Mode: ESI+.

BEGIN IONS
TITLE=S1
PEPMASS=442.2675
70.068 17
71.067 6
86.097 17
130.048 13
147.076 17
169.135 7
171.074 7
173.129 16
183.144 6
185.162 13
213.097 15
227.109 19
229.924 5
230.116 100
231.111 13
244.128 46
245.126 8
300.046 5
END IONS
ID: Ion C20H36N5O6+, likely [M+H]+ of C20H35N5O6; structure open. A better scan would help confirm this. It comes off at 1.8 min.
Assigned peaks: 86.097 C5H12N+; 147.076 C5H11N2O3+; 169.135 C9H17N2O+; 173.129 C8H17N2O2+; 213.097 C8H13N4O3+; 227.109 C15H15O2+; 244.128 C10H18N3O4+; 245.126 C9H17N4O4+

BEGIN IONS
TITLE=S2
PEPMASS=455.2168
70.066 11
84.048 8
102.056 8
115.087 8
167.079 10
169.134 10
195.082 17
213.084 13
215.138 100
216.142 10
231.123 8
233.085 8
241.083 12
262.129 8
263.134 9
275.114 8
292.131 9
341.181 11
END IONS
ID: Ion C20H31N4O8+, likely [M+H]+ of C20H30N4O8; structure open. A better scan would help confirm this. It comes off at 2.1 min.
Assigned peaks: 70.066 C4H8N+; 102.056 C4H8NO2+; 115.087 C5H11N2O+; 169.134 C9H17N2O+; 195.082 C14H11O+; 215.138 C10H19N2O3+; 233.085 C14H9N4+; 262.129 C11H20NO6+; 263.134 C9H19N4O5+; 341.181 C15H25N4O5+
Chance of each structure for C20H30N4O8 [M+H]+: 0.13 CC(C)C(NC(=O)C1CCCN1C(=O)C(CCC(=O)O)NC(=O)C1CCC(=O)N1)C(=O)O (in silico); 0.87 something else

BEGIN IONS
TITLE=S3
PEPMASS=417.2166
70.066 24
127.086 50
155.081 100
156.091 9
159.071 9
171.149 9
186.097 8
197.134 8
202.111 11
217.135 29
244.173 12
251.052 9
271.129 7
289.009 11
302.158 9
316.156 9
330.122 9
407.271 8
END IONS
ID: Ion C21H29N4O5+, likely [M+H]+ of C21H28N4O5; structure open. Likely class: Polypeptides. A better scan would help confirm this. It comes off at 2.4 min.
Assigned peaks: 70.066 C4H8N+; 127.086 C6H11N2O+; 155.081 C7H11N2O2+; 171.149 C9H19N2O+; 197.134 C15H17+; 217.135 C13H17N2O+; 271.129 C12H19N2O5+; 316.156 C18H22NO4+
Chance of each structure for C21H28N4O5 [M+H]+: 0.12 NCC(=O)N1CCCC1C(=O)NC(Cc1ccccc1)C(=O)N1CCCC1C(=O)O (in silico); 0.88 something else

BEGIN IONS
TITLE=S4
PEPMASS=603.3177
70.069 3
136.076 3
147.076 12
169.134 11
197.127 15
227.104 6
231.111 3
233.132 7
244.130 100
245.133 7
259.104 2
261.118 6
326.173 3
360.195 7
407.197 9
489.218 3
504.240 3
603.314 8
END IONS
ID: [M+H]+ of C29H42N6O8; probably CC(C)C(N)C(=O)N1CCCC1C(=O)NC(Cc1ccc(O)cc1)C(=O)N1CCCC1C(=O)NC(CCC(N)=O)C(=O)O or a near isomer. Likely class: Polypeptides. It comes off at 2.1 min.
Assigned peaks: 147.076 C5H11N2O3+; 169.134 C9H17N2O+; 197.127 C10H17N2O2+; 233.132 C18H17+; 244.130 C10H18N3O4+; 603.314 C29H43N6O8+ (precursor)
Chance of each structure for C29H42N6O8 [M+H]+: 0.76 CC(C)C(N)C(=O)N1CCCC1C(=O)NC(Cc1ccc(O)cc1)C(=O)N1CCCC1C(=O)NC(CCC(N)=O)C(=O)O; 0.24 something else

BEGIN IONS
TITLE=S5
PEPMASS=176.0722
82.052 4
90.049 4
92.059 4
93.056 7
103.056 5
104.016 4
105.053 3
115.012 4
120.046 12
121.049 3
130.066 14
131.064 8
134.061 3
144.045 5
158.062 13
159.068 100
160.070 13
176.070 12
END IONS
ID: Ion C10H10NO2+, likely [M+H]+ of C10H9NO2; structure open. It comes off at 2.2 min.
Assigned peaks: 103.056 C8H7+ (C2H3NO2 lost); 120.046 C7H6NO+ (C3H4O lost); 130.066 C9H8N+ (CH2O2 lost); 144.045 C9H6NO+ (CH4O lost); 158.062 C10H8NO+ (H2O lost); 176.070 C10H10NO2+ (precursor)

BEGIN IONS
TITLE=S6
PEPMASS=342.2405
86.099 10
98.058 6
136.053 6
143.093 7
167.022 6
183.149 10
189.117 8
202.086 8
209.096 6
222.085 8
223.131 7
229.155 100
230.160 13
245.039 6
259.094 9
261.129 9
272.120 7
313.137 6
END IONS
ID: Ion C17H32N3O4+, likely [M+H]+ of C17H31N3O4; structure open. It comes off at 2.3 min.
Assigned peaks: 98.058 C5H8NO+; 183.149 C10H19N2O+; 229.155 C11H21N2O3+
Chance of each structure for C17H31N3O4 [M+H]+: 0.23 diprotin A, CCC(C)C(N)C(=O)N1CCCC1C(=O)NC(C(=O)O)C(C)CC; 0.06 CCC(C)C(N)C(=O)N1CCC(C(=O)NC(C(=O)O)C(C)C)CC1; 0.03 CC(C)CC(N)C(=O)N1CCC(C(=O)NC(C(=O)O)C(C)C)CC1; 0.68 something else

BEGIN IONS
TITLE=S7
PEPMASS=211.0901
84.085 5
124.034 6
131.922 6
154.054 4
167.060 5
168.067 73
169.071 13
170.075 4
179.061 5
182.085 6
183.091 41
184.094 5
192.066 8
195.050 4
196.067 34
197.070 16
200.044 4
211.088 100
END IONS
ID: Likely Pyocyanin, C[n+]1c2ccccc2nc2c([O-])cccc21 (C13H10N2O, [M+H]+). Likely class: Diazanaphthalenes. It comes off at 1.7 min.
Assigned peaks: 167.060 C11H7N2+ (C2H4O lost); 179.061 C12H7N2+ (CH4O lost); 183.091 C12H11N2+ (CO lost); 211.088 C13H11N2O+ (precursor)
Chance of each structure for C13H10N2O [M+H]+: 0.87 Pyocyanin, C[n+]1c2ccccc2nc2c([O-])cccc21; 0.13 something else

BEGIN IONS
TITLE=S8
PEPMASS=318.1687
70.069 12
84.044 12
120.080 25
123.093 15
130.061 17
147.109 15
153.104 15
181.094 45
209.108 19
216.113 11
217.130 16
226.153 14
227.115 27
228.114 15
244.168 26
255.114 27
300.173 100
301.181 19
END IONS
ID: Tentative composition C18H24NO4+. A better scan would help confirm this. Some main peaks are unassigned, so the spectrum may be mixed. It comes off at 2.0 min.

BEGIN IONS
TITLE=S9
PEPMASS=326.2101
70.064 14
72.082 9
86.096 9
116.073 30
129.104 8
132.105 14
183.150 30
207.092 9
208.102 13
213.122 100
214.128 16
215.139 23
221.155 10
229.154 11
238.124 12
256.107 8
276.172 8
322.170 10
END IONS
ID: Ion C16H28N3O4+, likely [M+H]+ of C16H27N3O4; structure open. A better scan would help confirm this. It comes off at 2.0 min.
Assigned peaks: 70.064 C4H8N+; 72.082 C4H10N+; 86.096 C5H12N+; 129.104 C6H13N2O+; 183.150 C10H19N2O+; 213.122 C10H17N2O3+; 215.139 C10H19N2O3+; 221.155 C14H21O2+; 229.154 C11H21N2O3+ (C5H7NO lost); 276.172 C15H22N3O2+ (CH6O2 lost)
Chance of each structure for C16H27N3O4 [M+H]+: 0.22 Leu-Pro-Pro, CC(C)CC(N)C(=O)N1CCCC1C(=O)N1CCCC1C(=O)O; 0.22 Ile-Pro-Pro, CCC(C)C(N)C(=O)N1CCCC1C(=O)N1CCCC1C(=O)O; 0.56 something else

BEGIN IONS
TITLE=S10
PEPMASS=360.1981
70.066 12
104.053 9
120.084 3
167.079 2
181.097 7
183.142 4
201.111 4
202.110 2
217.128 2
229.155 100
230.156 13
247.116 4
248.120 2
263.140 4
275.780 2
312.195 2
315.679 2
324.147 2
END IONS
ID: Tentative composition C16H30N3O4S+. A better scan would help confirm this. It comes off at 2.3 min.
Assigned peaks: 70.066 C4H8N+; 104.053 C4H10NS+; 181.097 C9H13N2O2+; 229.155 C11H21N2O3+; 247.116 C15H19OS+
Chance of each structure for C16H29N3O4S [M+H]+: 0.18 Met-Pro-Ile, CCC(C)C(NC(=O)C1CCCN1C(=O)C(N)CCSC)C(=O)O; 0.07 Met-Pro-Leu, CSCCC(N)C(=O)N1CCCC1C(=O)NC(CC(C)C)C(=O)O; 0.75 something else

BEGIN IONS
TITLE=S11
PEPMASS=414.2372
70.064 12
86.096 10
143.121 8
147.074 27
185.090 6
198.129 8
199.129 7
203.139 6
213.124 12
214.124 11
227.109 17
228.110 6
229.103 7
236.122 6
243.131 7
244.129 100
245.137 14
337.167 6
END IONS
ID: Ion C18H32N5O6+, likely [M+H]+ of C18H31N5O6; structure open. Likely class: Polypeptides. A better scan would help confirm this. It comes off at 1.8 min.
Assigned peaks: 70.064 C4H8N+; 86.096 C5H12N+; 198.129 C14H16N+; 203.139 C9H19N2O3+; 213.124 C10H17N2O3+; 214.124 C14H16NO+; 227.109 C15H15O2+; 236.122 C8H18N3O5+; 244.129 C10H18N3O4+; 245.137 C12H21O5+

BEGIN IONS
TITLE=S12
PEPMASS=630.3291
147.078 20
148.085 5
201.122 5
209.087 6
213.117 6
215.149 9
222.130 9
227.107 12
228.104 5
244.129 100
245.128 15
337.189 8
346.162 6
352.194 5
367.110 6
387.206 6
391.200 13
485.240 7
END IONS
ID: Ion C30H44N7O8+, likely [M+H]+ of C30H43N7O8; structure open. A better scan would help confirm this. It comes off at 2.2 min.
Assigned peaks: 147.078 C5H11N2O3+; 209.087 C5H13N4O5+; 227.107 C15H15O2+; 245.128 C14H17N2O2+; 367.110 C16H19N2O8+
Chance of each structure for C30H43N7O8 [M+H]+: 0.15 NCCCCC(NC(=O)C1CCC(=O)N1)C(=O)NC(Cc1ccccc1)C(=O)N1CCCC1C(=O)NC(CCC(N)=O)C(=O)O (in silico); 0.85 something else

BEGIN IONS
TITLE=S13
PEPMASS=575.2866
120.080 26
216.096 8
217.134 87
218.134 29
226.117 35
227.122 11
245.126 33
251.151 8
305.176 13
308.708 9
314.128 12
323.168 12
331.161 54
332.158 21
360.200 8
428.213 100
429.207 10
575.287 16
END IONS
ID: Tentatively NC(=O)CCC(NC(=O)C1CCCN1C(=O)C1CCCN1C(=O)C(N)Cc1ccccc1)C(=O)NC(CO)C(=O)O or a related isomer (C27H38N6O8, [M+H]+). A better scan would help confirm this. It comes off at 2.3 min.
Assigned peaks: 120.080 C8H10N+; 217.134 C13H17N2O+; 575.287 C27H39N6O8+ (precursor)
Chance of each structure for C27H38N6O8 [M+H]+: 0.60 NC(=O)CCC(NC(=O)C1CCCN1C(=O)C1CCCN1C(=O)C(N)Cc1ccccc1)C(=O)NC(CO)C(=O)O; 0.40 something else

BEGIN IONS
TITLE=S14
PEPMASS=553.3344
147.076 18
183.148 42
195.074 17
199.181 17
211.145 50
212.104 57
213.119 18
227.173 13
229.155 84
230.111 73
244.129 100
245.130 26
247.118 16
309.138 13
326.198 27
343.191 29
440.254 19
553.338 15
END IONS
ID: Ion C26H45N6O7+, likely [M+H]+ of C26H44N6O7; structure open. Likely class: Peptidomimetics. A better scan would help confirm this. It comes off at 2.3 min.
Assigned peaks: 147.076 C5H11N2O3+; 183.148 C10H19N2O+; 199.181 C11H23N2O+; 211.145 C11H19N2O2+; 212.104 C9H14N3O3+; 213.119 C5H17N4O5+; 227.173 C12H23N2O2+; 229.155 C11H21N2O3+; 244.129 C10H18N3O4+; 309.138 C10H21N4O7+; 326.198 C17H28NO5+; 553.338 C26H45N6O7+ (precursor)

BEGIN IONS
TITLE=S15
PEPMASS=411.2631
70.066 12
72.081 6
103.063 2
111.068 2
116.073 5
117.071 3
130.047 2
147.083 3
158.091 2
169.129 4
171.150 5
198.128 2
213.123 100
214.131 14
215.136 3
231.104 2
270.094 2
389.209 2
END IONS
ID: [M+H]+ of C20H34N4O5; probably CC(C)C(N)C(=O)NC(C(=O)N1CCCC1C(=O)N1CCCC1C(=O)O)C(C)C or a near isomer. Likely class: Polypeptides. It comes off at 2.0 min.
Assigned peaks: 70.066 C4H8N+; 72.081 C4H10N+; 171.150 C9H19N2O+; 213.123 C10H17N2O3+
Chance of each structure for C20H34N4O5 [M+H]+: 0.73 CC(C)C(N)C(=O)NC(C(=O)N1CCCC1C(=O)N1CCCC1C(=O)O)C(C)C; 0.27 something else

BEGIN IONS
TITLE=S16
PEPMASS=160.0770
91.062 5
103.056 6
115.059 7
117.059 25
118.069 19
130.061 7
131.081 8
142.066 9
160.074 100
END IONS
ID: Tentative composition C10H10NO+. It comes off at 2.0 min.

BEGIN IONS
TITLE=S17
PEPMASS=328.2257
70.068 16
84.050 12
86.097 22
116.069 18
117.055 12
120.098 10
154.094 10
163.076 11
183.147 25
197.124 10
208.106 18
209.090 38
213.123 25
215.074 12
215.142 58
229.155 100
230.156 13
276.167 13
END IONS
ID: Tentative composition C16H30N3O4+. It comes off at 2.1 min.
Assigned peaks: 86.097 C5H12N+; 116.069 C5H10NO2+; 117.055 C5H9O3+; 163.076 C10H11O2+; 213.123 C10H17N2O3+; 215.142 C15H19O+; 229.155 C11H21N2O3+ (C5H9NO lost); 276.167 C15H22N3O2+ (CH8O2 lost)
Chance of each structure for C16H29N3O4 [M+H]+: 0.19 CCC(C)C(NC(=O)C1CCCN1C(=O)C(N)C(C)C)C(=O)O; 0.13 Ile-Pro-Val, CCC(C)C(N)C(=O)N1CCCC1C(=O)NC(C(=O)O)C(C)C; 0.09 Diprotin B, CC(C)CC(NC(=O)C1CCCN1C(=O)C(N)C(C)C)C(=O)O; 0.59 something else

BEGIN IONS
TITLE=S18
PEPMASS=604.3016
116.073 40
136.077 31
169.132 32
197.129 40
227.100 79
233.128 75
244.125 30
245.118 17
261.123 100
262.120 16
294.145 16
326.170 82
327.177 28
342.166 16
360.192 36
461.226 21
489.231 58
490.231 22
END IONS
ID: Ion C29H42N5O9+, likely [M+H]+ of C29H41N5O9; structure open. A better scan would help confirm this. It comes off at 2.3 min.
Assigned peaks: 136.077 C8H10NO+; 197.129 C10H17N2O2+; 227.100 C5H15N4O6+; 233.128 C13H17N2O2+; 244.125 C5H18N5O6+; 245.118 C15H17O3+; 261.123 C14H17N2O3+; 489.231 C24H33N4O7+
Chance of each structure for C29H41N5O9 [M+H]+: 0.33 beta-casochemotide-1, CC(C)C(NC(=O)C1CCCN1C(=O)C(N)Cc1ccc(O)cc1)C(=O)NC(CCC(=O)O)C(=O)N1CCCC1C(=O)O; 0.67 something else

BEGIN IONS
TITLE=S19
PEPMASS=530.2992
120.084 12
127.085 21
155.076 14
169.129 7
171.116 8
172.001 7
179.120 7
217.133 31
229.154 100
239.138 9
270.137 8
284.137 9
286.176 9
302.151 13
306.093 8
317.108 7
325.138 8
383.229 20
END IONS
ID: Tentatively CCC(C)C(NC(=O)C1CCCN1C(=O)CNC(=O)C1CCCN1C(=O)C(N)Cc1ccccc1)C(=O)O or a related isomer (C27H39N5O6, [M+H]+). Likely class: Polypeptides. A better scan would help confirm this. It comes off at 2.5 min.
Assigned peaks: 171.116 C13H15+; 217.133 C13H17N2O+; 229.154 C11H21N2O3+; 239.138 C12H19N2O3+; 270.137 C14H16N5O+; 286.176 C13H24N3O4+; 302.151 C16H20N3O3+; 325.138 C15H21N2O6+
Chance of each structure for C27H39N5O6 [M+H]+: 0.29 CCC(C)C(NC(=O)C1CCCN1C(=O)CNC(=O)C1CCCN1C(=O)C(N)Cc1ccccc1)C(=O)O; 0.07 CC(C)CC(NC(=O)C1CCCN1C(=O)CNC(=O)C1CCCN1C(=O)C(N)Cc1ccccc1)C(=O)O (in silico); 0.03 CCC(C)C(NC(=O)C1CCCN1C(=O)C(Cc1ccccc1)NC(=O)C1CCCN1C(=O)CN)C(=O)O; 0.61 something else

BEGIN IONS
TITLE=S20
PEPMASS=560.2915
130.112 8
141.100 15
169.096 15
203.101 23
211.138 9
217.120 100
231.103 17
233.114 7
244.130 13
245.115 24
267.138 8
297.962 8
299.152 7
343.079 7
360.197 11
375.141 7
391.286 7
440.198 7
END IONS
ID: Ion C24H42N5O10+, likely [M+H]+ of C24H41N5O10; structure open. Likely class: Polypeptides. A better scan would help confirm this. It comes off at 2.2 min.
Assigned peaks: 203.101 C8H15N2O4+; 211.138 C6H19N4O4+; 231.103 C14H15O3+; 233.114 C9H17N2O5+; 244.130 C10H18N3O4+; 267.138 C18H19O2+; 343.079 C13H15N2O9+; 360.197 C12H30N3O9+; 375.141 C15H23N2O9+
Chance of each structure for C24H41N5O10 [M+H]+: 0.10 CCC(C)C(NC(=O)C(CCC(=O)O)NC(=O)C(N)C(C)O)C(=O)N1CCCC1C(=O)NC(C(=O)O)C(C)O (in silico); 0.06 CC(C)CC(NC(=O)C(CCC(=O)O)NC(=O)C(N)C(C)O)C(=O)N1CCCC1C(=O)NC(C(=O)O)C(C)O (in silico); 0.84 something else

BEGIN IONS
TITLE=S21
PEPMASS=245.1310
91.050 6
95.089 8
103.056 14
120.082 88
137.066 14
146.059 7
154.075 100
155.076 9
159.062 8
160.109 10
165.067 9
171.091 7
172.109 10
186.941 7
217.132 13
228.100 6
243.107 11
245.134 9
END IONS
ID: Tentatively cyclo(L-Phe-D-Pro), O=C1NC(Cc2ccccc2)C(=O)N2CCCC12 or a related isomer (C14H16N2O2, [M+H]+). Likely class: Carboxylic acids and derivatives. It comes off at 2.5 min.
Assigned peaks: 91.050 C2H7N2O2+; 103.056 C8H7+; 120.082 C8H10N+; 146.059 C9H8NO+ (C5H9NO lost); 165.067 C8H9N2O2+ (C6H8 lost); 171.091 C11H11N2+ (C3H6O2 lost); 217.132 C13H17N2O+ (CO lost); 228.100 C14H14NO2+ (NH3 lost)
Chance of each structure for C14H16N2O2 [M+H]+: 0.33 cyclo(L-Phe-D-Pro), O=C1NC(Cc2ccccc2)C(=O)N2CCCC12; 0.67 something else

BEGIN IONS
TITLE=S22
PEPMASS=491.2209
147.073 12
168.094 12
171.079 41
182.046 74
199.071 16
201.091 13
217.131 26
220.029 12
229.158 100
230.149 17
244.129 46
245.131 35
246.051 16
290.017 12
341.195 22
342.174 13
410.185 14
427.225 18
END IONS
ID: Ion C20H35N4O8S+, likely [M+H]+ of C20H34N4O8S; structure open. Likely class: Polypeptides. A better scan would help confirm this. It comes off at 1.9 min.
Assigned peaks: 171.079 C12H11O+; 199.071 C8H11N2O4+; 201.091 C13H13O2+; 220.029 C7H10NO5S+; 229.158 C16H21O+; 230.149 C10H20N3O3+; 244.129 C10H18N3O4+; 246.051 C11H8N3O4+; 342.174 C17H28NO4S+

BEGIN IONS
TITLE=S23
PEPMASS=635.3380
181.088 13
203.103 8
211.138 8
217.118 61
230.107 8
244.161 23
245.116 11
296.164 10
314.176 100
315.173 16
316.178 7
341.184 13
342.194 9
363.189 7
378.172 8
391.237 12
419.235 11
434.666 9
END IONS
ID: Tentative composition C30H47N6O9+. A better scan would help confirm this. It comes off at 2.4 min.
Assigned peaks: 181.088 C10H13O3+; 211.138 C6H19N4O4+; 296.164 C19H22NO2+; 314.176 C19H24NO3+; 378.172 C16H28NO9+

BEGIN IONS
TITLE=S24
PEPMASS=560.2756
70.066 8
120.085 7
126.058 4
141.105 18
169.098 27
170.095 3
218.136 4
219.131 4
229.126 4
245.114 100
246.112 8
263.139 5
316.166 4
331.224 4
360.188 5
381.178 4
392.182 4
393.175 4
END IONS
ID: [M+H]+ of C27H37N5O8; probably CC(N)C(=O)N1CCCC1C(=O)NC(Cc1ccccc1)C(=O)N1CCCC1C(=O)NC(CCC(=O)O)C(=O)O or a near isomer. It comes off at 2.4 min.
Assigned peaks: 70.066 C4H8N+; 169.098 C8H13N2O2+; 245.114 C10H17N2O5+; 246.112 C14H16NO3+; 263.139 C14H19N2O3+
Chance of each structure for C27H37N5O8 [M+H]+: 0.74 CC(N)C(=O)N1CCCC1C(=O)NC(Cc1ccccc1)C(=O)N1CCCC1C(=O)NC(CCC(=O)O)C(=O)O; 0.26 something else

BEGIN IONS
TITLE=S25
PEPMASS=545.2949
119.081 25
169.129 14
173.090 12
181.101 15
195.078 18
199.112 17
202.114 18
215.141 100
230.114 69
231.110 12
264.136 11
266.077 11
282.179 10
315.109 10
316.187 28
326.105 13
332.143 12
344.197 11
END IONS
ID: Ion C23H41N6O9+, likely [M+H]+ of C23H40N6O9; structure open. Likely class: Carboxylic acids and derivatives. A better scan would help confirm this. It comes off at 1.8 min.
Assigned peaks: 119.081 C4H11N2O2+; 181.101 C14H13+; 199.112 C14H15O+; 230.114 C9H16N3O4+; 231.110 C8H15N4O4+; 266.077 C11H12N3O5+; 315.109 C14H19O8+
Chance of each structure for C23H40N6O9 [M+H]+: 0.19 CC(C)C(NC(=O)C1CCCN1C(=O)C(NC(=O)C(CCC(N)=O)NC(=O)C(N)C(C)O)C(C)O)C(=O)O (in silico); 0.81 something else

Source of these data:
Species: Pseudomonas aeruginosa
Instrument: microTOF LC
Genotype: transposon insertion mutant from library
Extract: ethyl acetate/methanol
Strain: PA14
Dataset: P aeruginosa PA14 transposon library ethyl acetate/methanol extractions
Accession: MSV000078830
